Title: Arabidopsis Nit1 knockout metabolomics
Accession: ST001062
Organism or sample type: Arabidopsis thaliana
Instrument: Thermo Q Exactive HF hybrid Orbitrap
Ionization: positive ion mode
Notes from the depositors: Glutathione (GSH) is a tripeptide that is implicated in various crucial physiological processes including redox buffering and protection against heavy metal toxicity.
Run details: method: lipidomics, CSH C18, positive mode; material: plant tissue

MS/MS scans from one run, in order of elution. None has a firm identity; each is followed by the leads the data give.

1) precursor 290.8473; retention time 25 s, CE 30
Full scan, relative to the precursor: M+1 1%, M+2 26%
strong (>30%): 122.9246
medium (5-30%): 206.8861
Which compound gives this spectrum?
Reads as inorganic or metal-containing ion.

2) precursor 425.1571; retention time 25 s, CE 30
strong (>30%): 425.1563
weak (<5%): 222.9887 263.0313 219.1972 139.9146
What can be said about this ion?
Tentative composition C22H26NaO7+. A better scan would help confirm this. The spectrum may be mixed.

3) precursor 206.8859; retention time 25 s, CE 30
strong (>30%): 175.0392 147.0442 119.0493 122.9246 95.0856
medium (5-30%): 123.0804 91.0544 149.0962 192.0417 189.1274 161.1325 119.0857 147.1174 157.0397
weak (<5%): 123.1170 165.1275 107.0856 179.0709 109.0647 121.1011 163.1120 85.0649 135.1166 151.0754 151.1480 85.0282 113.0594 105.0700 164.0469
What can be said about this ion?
No confident match or formula. The spectrum may be mixed.

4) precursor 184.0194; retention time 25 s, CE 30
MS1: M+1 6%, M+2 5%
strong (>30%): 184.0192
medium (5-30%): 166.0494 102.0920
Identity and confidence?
Reads as inorganic or metal-containing ion. A better scan would help confirm this.

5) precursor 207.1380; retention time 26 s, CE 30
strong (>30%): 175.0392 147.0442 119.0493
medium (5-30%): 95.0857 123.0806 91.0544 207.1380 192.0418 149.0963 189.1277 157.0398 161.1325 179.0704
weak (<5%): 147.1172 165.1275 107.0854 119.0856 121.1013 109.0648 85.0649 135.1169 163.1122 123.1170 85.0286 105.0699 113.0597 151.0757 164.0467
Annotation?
Composition C13H19O2+; not identified further. The spectrum may be mixed.

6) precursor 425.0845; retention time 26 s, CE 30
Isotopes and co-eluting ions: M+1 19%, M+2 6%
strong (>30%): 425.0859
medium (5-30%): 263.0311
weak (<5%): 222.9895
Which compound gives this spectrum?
Likely formula C20H18O9 ([M+Na]+, ion C20H18NaO9+). A better scan would help confirm this.
Chance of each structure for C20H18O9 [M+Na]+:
Alizarin-2-glucopyranoside, O=C1c2ccccc2C(=O)c2c1ccc(OC1OC(CO)C(O)C(O)C1O)c2O: 0.26
O=C1c2cccc(O)c2C(=O)c2c(OC3OC(CO)C(O)C(O)C3O)cccc21: 0.03
not listed: 0.71
Assigned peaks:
m/z 425.0859 C20H18NaO9+ precursor
m/z 263.0311 C14H8NaO4+ loss of C6H10O5

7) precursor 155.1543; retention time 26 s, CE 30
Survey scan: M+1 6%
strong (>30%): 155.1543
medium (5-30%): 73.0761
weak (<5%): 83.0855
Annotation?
Likely formula C9H18N2 ([M+H]+, ion C9H19N2+). Likely class: Organonitrogen compounds.
Assigned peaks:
m/z 155.1543 C9H19N2+ precursor
m/z 83.0855 C6H11+ loss of C3H8N2
m/z 73.0761 C3H9N2+ loss of C6H10

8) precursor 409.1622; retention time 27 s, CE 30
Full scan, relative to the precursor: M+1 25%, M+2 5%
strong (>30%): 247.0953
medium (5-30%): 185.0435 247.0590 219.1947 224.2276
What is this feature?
Tentative composition C22H26NaO6+.

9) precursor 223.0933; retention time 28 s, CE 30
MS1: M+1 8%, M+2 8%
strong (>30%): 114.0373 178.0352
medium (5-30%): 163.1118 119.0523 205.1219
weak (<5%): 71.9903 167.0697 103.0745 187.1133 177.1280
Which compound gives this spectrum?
Likely formula C8H18N2OS2 ([M+H]+, ion C8H19N2OS2+).
Chance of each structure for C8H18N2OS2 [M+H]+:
CN(C)C(=S)NCCCC[S+](C)[O-] (in silico): 0.20
not listed: 0.80
Assigned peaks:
m/z 178.0352 C6H12NOS2+ loss of C2H7N
m/z 119.0523 C5H11OS+ loss of C3H8N2S
m/z 114.0373 C5H8NS+ loss of C3H11NOS

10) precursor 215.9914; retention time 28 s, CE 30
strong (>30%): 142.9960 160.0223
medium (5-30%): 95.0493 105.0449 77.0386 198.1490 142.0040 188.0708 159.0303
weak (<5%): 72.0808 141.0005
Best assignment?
Composition C6H11KNOS2+; not identified further. Another ion of the same compound would help confirm this. Some main peaks are unassigned, so the spectrum may be mixed. The spectrum may be mixed.

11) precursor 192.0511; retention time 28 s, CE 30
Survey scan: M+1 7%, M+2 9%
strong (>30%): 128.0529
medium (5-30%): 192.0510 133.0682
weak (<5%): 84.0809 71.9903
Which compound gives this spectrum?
Likely 1-isothiocyanato-5-(methylsulfinyl)pentane, C[S+]([O-])CCCCCN=C=S (C7H13NOS2, [M+H]+).
Chance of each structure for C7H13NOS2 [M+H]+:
1-isothiocyanato-5-(methylsulfinyl)pentane, C[S+]([O-])CCCCCN=C=S: 0.74
not listed: 0.26
Assigned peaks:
m/z 192.0510 C7H14NOS2+ precursor
m/z 133.0682 C6H13OS+ (*CCCCC[S+](C)[O-])
m/z 128.0529 C6H10NS+ (*CCCCCN=C=S)

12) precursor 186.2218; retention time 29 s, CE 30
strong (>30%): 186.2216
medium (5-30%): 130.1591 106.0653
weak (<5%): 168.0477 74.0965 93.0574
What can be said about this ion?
Composition C12H28N+; not identified further. The spectrum may be mixed.

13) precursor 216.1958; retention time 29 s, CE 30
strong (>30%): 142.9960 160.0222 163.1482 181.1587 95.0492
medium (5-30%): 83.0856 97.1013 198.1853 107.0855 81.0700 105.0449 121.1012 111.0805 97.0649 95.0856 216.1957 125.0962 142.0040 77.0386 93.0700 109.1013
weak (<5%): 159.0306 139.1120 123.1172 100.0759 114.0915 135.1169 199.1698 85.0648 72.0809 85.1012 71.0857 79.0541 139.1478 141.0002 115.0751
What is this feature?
Tentative composition C12H26NO2+. The spectrum may be mixed.
Assigned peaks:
m/z 216.1957 C12H26NO2+ precursor
m/z 198.1853 C12H24NO+ loss of H2O
m/z 181.1587 C12H21O+ loss of H2O + NH3
m/z 163.1482 C12H19+ loss of 2 H2O + NH3
m/z 139.1120 C9H15O+ loss of C3H11NO
m/z 123.1172 C9H15+ loss of C3H11NO2
m/z 111.0805 C7H11O+ loss of C5H15NO
m/z 109.1013 C8H13+ loss of C4H13NO2
m/z 107.0855 C8H11+ loss of C4H15NO2
m/z 97.1013 C7H13+ loss of C5H13NO2
m/z 97.0649 C6H9O+ loss of C6H17NO
m/z 95.0856 C7H11+ loss of C5H15NO2
m/z 95.0492 C6H7O+ loss of C6H19NO
m/z 93.0700 C7H9+ loss of C5H17NO2
m/z 83.0856 C6H11+ loss of C6H15NO2
m/z 81.0700 C6H9+ loss of C6H17NO2
m/z 77.0386 C6H5+ loss of C6H21NO2

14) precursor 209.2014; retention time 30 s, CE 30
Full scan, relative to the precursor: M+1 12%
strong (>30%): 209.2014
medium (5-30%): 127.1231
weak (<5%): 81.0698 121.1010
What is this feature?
Likely formula C13H24N2 ([M+H]+, ion C13H25N2+).
Assigned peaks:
m/z 209.2014 C13H25N2+ precursor
m/z 127.1231 C7H15N2+ loss of C6H10
m/z 81.0698 C6H9+ loss of C7H16N2

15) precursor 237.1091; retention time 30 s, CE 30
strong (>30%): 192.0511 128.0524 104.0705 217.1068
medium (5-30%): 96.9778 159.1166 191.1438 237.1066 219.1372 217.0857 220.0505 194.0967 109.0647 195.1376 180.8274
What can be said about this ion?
Tentative composition C9H21N2OS2+. Another ion of the same compound would help confirm this.

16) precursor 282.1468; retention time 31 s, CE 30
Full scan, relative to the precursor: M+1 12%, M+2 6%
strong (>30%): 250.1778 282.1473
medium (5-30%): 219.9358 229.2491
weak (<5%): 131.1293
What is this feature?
Composition C13H25KNO3+; not identified further. Another ion of the same compound would help confirm this.
